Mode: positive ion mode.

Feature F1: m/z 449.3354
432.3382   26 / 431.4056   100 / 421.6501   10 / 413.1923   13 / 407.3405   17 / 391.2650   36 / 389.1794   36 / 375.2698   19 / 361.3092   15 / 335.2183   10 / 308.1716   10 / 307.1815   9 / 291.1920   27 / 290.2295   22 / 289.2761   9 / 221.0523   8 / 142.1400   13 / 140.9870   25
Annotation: Tentative composition C26H45N2O4+. This scan alone may not settle the call. Some main peaks are unassigned, so the spectrum may be mixed. RT = 5135 s

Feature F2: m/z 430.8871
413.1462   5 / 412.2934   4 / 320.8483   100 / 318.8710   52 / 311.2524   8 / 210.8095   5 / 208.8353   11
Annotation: Reads as inorganic or metal-containing ion. This scan alone may not settle the call. Confidence 0.78. RT = 5137 s

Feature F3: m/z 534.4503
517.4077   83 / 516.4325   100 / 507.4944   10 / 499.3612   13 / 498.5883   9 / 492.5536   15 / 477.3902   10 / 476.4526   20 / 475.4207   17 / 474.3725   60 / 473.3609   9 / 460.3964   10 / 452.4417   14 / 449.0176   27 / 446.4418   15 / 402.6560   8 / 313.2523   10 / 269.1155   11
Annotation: Tentative composition C33H60NO4+. RT = 5140 s

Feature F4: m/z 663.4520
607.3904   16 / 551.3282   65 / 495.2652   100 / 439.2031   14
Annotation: Likely Tris(2,4-di-tert-butylphenyl)phosphate, CC(C)(C)c1ccc(OP(=O)(Oc2ccc(C(C)(C)C)cc2C(C)(C)C)Oc2ccc(C(C)(C)C)cc2C(C)(C)C)c(C(C)(C)C)c1 (C42H63O4P, [M+H]+). Likely class: Organic phosphoric acids and derivatives. Confidence 0.80. RT = 5143 s.
Structure candidates for C42H63O4P [M+H]+, most likely first: Tris(2,4-di-tert-butylphenyl)phosphate, CC(C)(C)c1ccc(OP(=O)(Oc2ccc(C(C)(C)C)cc2C(C)(C)C)Oc2ccc(C(C)(C)C)cc2C(C)(C)C)c(C(C)(C)C)c1, p=80% | tris(3,5-ditert-butylphenyl) phosphate, CC(C)(C)c1cc(OP(=O)(Oc2cc(C(C)(C)C)cc(C(C)(C)C)c2)Oc2cc(C(C)(C)C)cc(C(C)(C)C)c2)cc(C(C)(C)C)c1, p=4% | other, p=16%
Assigned peaks: 607.3904 C38H56O4P+ loss of C4H8 | 551.3282 C34H48O4P+ loss of C8H16 | 495.2652 C30H40O4P+ loss of C12H24 | 439.2031 C26H32O4P+

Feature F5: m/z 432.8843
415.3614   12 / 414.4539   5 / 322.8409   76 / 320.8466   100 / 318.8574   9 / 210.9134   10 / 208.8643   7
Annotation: Reads as inorganic or metal-containing ion. Confidence 0.80. RT = 5146 s

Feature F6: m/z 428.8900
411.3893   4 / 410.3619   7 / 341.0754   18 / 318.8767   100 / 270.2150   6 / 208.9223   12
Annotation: Likely Tris(1,3-dichloro-2-propyl) phosphate, O=P(OC(CCl)CCl)(OC(CCl)CCl)OC(CCl)CCl (C9H15Cl6O4P, [M+H]+). This scan alone may not settle the call. Confidence 0.75. RT = 5149 s.
Structure candidates for C9H15Cl6O4P [M+H]+, most likely first: Tris(1,3-dichloro-2-propyl) phosphate, O=P(OC(CCl)CCl)(OC(CCl)CCl)OC(CCl)CCl, p=75% | other, p=25%

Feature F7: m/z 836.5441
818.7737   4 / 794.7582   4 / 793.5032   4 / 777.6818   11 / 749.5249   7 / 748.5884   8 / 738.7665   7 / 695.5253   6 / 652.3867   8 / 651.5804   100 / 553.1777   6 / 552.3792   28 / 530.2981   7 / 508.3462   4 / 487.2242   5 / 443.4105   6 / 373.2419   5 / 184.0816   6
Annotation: Tentative composition C46H79NO10P+. This scan alone may not settle the call. RT = 5155 s

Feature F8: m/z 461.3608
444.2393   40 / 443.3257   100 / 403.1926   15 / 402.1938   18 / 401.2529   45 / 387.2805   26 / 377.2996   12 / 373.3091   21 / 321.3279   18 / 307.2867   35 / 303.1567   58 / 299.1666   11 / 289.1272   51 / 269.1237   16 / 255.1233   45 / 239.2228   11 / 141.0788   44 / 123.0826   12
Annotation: Tentative composition C29H49O4+. This scan alone may not settle the call. Some main peaks are unassigned, so the spectrum may be mixed. RT = 5163 s

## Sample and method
Source: Mus musculus
Mass spectrometer: LTQ Orbitrap Velos
Sample metadata: method: LC-MS/MS lipidomics, positive mode, C18 150 mm; strain: C57BL/6J; material: brain cortex; extract: MPLEx chloroform/methanol, lipid phase; treatment: West Nile virus E218A mutant; time: 2 days
Dataset: Mouse cortex lipidome response to West Nile Virus
Accession: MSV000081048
